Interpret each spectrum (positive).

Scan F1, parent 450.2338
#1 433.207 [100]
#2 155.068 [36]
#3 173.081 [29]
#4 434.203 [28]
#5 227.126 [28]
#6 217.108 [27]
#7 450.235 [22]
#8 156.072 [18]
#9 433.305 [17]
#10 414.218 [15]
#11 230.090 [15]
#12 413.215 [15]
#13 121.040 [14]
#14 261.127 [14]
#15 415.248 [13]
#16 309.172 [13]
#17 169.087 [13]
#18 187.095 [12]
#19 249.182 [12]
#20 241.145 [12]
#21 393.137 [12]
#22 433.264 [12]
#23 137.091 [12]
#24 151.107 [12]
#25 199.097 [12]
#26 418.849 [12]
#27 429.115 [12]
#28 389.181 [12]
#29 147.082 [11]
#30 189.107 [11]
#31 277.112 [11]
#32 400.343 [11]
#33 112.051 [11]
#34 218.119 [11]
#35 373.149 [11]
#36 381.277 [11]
Tentative composition C20H36NO10+. This scan alone may not settle the call. tR 4.2 min.
Peak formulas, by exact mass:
  169.087 C9H13O3+
  173.081 C8H13O4+
  187.095 C9H15O4+
  199.097 C10H15O4+
  217.108 C10H17O5+
  218.119 C13H16NO2+
  227.126 C12H19O4+
  309.172 C17H25O5+ (C3H11NO5 lost)
  373.149 C17H25O9+ (C3H11NO lost)
  389.181 C18H29O9+ (C2H7NO lost)
  433.207 C20H33O10+ (NH3 lost)
  434.203 C19H32NO10+ (CH4 lost)
  450.235 C20H36NO10+ (precursor)

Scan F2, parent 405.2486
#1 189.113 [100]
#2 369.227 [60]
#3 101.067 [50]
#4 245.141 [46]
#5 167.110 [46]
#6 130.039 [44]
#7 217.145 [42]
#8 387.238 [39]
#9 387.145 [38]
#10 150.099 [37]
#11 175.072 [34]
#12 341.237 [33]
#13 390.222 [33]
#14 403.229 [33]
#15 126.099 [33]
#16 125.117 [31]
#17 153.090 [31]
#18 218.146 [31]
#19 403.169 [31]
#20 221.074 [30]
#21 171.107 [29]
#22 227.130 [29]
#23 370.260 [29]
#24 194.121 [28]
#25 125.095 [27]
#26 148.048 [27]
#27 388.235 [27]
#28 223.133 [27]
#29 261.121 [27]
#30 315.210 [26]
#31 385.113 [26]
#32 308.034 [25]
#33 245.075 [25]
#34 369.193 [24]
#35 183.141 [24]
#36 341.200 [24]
Tentative composition C21H35F2O5+. This scan alone may not settle the call. Much of the strong signal is not assigned to this ion. tR 4.3 min.

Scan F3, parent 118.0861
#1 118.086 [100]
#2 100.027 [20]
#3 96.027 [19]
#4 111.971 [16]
Tentative composition C5H12NO2+. tR 4.8 min.

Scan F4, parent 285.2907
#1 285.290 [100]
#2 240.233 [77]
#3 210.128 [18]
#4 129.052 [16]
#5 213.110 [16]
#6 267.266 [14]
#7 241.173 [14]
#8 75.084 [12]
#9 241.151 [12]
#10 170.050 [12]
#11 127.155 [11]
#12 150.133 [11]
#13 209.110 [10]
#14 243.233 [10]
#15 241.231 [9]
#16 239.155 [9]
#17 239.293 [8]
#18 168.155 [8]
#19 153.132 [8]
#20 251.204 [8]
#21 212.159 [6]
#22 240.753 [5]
Tentative composition C17H37N2O+. This scan alone may not settle the call. tR 4.8 min.

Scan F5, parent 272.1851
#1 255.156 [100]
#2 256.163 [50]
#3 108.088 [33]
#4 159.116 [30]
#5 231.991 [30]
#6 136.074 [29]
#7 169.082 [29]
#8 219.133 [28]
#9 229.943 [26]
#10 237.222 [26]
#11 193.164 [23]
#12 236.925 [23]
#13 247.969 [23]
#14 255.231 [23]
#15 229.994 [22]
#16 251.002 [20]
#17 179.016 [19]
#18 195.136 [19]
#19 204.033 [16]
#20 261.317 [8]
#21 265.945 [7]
Tentative composition C14H26NO4+. This scan alone may not settle the call. Much of the strong signal is not assigned to this ion. tR 4.7 min.

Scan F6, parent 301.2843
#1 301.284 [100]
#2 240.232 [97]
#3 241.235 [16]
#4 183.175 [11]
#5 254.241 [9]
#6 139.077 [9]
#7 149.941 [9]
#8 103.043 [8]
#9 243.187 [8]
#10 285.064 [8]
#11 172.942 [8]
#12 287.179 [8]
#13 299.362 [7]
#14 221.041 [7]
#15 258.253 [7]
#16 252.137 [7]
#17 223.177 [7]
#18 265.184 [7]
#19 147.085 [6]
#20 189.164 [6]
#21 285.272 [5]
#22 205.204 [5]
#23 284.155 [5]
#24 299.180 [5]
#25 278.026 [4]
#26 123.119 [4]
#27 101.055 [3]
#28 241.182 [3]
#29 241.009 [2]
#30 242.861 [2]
Tentative composition C17H37N2O2+. tR 4.9 min.
Candidates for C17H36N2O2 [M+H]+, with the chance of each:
  38% lauramidopropyl dimethylamine oxide, CCCCCCCCCCCC(=O)NCCC[N+](C)(C)[O-]
  4% N-[3-(2-hydroxyethylamino)propyl]dodecanamide, CCCCCCCCCCCC(=O)NCCCNCCO
  58% something else
Peak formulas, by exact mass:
  183.175 C12H23O+ (C5H14N2O lost)
  240.232 C15H30NO+ (C2H7NO lost)
  301.284 C17H37N2O2+ (precursor)

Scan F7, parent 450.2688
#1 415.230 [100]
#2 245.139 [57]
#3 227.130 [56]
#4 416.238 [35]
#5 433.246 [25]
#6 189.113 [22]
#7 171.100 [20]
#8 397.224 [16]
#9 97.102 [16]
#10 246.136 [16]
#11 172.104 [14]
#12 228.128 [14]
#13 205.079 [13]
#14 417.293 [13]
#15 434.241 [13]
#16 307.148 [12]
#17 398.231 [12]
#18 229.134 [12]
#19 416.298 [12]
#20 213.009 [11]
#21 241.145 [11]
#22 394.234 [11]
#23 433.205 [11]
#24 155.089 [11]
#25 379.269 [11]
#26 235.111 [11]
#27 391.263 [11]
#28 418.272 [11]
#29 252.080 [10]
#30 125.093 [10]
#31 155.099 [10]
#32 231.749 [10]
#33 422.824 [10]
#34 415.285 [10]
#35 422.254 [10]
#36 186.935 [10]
Composition C21H40NO9+; not identified further. Likely class: Glycerolipids. This scan alone may not settle the call. tR 4.5 min.
Peak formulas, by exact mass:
  97.102 C7H13+
  171.100 C9H15O3+
  189.113 C9H17O4+
  235.111 C17H15O+
  245.139 C12H21O5+
  379.269 C19H39O7+ (C2HNO2 lost)
  397.224 C21H33O7+ (2 H2O + NH3 lost)
  415.230 C21H35O8+ (H2O + NH3 lost)
  433.246 C21H37O9+ (NH3 lost)
  434.241 C20H36NO9+ (CH4 lost)

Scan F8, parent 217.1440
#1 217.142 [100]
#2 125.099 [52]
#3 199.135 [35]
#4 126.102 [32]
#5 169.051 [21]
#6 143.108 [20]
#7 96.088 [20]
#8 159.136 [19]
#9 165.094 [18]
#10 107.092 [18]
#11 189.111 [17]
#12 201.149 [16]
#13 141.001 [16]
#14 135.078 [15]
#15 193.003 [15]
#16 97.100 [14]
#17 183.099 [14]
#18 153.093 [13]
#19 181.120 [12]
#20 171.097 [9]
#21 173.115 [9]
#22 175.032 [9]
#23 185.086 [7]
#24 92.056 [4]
Tentative composition C11H21O4+. tR 4.4 min.

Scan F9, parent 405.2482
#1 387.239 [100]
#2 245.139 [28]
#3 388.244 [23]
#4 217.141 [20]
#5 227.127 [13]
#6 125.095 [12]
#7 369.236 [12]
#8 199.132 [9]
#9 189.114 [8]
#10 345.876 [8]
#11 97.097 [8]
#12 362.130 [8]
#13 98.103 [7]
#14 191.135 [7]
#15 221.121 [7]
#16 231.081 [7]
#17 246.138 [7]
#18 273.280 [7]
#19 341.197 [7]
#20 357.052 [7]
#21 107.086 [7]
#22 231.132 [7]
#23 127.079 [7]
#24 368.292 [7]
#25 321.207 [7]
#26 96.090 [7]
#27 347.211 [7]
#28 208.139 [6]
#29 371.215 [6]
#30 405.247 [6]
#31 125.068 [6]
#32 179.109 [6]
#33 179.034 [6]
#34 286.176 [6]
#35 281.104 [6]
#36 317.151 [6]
Tentative composition C21H35F2O5+. This scan alone may not settle the call. tR 4.3 min.

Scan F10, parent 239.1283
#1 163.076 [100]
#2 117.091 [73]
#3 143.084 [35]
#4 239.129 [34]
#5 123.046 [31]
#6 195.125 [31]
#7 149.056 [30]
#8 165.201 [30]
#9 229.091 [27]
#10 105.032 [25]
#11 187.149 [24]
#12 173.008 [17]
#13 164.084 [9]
Tentative composition C13H19O4+. tR 4.2 min.

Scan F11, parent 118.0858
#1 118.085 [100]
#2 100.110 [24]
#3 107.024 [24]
Tentative composition C5H12NO2+. This scan alone may not settle the call. tR 4.7 min.

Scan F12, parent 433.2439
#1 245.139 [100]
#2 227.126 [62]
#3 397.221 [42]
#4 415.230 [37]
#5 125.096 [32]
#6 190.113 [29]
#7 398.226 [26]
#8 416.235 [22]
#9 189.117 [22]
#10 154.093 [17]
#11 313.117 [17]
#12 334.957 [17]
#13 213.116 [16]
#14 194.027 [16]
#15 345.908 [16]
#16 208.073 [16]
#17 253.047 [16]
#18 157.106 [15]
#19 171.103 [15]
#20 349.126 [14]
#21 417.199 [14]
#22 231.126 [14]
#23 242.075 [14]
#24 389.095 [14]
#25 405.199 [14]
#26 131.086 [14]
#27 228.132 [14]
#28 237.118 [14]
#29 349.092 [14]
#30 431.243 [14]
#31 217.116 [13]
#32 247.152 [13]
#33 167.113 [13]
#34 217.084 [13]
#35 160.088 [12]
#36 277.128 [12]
Tentative composition C21H37O9+. tR 4.4 min.

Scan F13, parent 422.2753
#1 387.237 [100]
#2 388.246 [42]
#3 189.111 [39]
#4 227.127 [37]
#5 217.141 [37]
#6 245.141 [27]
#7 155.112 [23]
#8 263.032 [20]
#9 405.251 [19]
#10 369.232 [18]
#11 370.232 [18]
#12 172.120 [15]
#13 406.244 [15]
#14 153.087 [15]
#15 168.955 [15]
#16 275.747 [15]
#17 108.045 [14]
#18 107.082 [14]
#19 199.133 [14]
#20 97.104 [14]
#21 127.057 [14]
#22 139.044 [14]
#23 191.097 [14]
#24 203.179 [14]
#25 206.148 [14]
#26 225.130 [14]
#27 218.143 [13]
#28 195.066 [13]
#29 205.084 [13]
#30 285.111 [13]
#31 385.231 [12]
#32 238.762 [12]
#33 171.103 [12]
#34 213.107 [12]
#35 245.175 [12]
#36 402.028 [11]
Tentative composition C21H38F2NO5+. This scan alone may not settle the call. tR 4.3 min.
Peak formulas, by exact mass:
  189.111 C9H17O4+
  199.133 C11H19O3+
  205.084 C12H13O3+
  227.127 C12H19O4+ (C9H19F2NO lost)
  245.175 C13H25O4+ (C8H13F2NO lost)
  387.237 C21H33F2O4+ (H2O + NH3 lost)
  388.246 C20H35FNO5+ (CH3F lost)

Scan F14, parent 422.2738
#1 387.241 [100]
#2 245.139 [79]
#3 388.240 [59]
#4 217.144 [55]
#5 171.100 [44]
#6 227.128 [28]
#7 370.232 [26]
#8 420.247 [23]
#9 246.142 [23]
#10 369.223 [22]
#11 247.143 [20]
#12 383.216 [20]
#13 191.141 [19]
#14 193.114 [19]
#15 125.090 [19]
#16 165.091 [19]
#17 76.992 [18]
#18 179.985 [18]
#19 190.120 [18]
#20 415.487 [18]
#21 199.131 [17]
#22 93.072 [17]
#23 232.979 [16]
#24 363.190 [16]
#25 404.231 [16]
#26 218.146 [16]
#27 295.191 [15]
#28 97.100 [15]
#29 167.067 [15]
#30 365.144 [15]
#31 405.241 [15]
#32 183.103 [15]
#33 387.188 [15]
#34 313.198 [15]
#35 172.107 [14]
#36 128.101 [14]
Composition C20H40NO8+; not identified further. This scan alone may not settle the call. tR 4.2 min.

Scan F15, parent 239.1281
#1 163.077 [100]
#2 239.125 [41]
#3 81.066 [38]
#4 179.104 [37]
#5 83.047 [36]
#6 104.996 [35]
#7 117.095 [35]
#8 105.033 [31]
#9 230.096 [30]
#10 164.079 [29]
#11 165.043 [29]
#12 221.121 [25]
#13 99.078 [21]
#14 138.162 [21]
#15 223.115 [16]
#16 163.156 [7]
Composition C13H19O4+; not identified further. This scan alone may not settle the call. Much of the strong signal is not assigned to this ion. tR 4.3 min.

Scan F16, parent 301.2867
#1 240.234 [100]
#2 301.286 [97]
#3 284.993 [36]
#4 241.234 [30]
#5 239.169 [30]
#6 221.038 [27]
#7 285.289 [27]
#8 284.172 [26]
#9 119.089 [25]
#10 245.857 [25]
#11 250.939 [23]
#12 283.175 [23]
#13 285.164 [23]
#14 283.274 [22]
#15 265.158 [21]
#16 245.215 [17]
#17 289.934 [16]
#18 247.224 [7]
Tentative composition C17H37N2O2+. This scan alone may not settle the call. Much of the strong signal is not assigned to this ion. tR 4.9 min.

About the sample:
Organism: Homo sapiens
Mass spectrometer: maXis
Method: C18 positive ESI, maXis Q-TOF
Material: skin swab, Arm
Time: week 6.5
Clinical group: healthy
Treatment: common beauty products applied
Data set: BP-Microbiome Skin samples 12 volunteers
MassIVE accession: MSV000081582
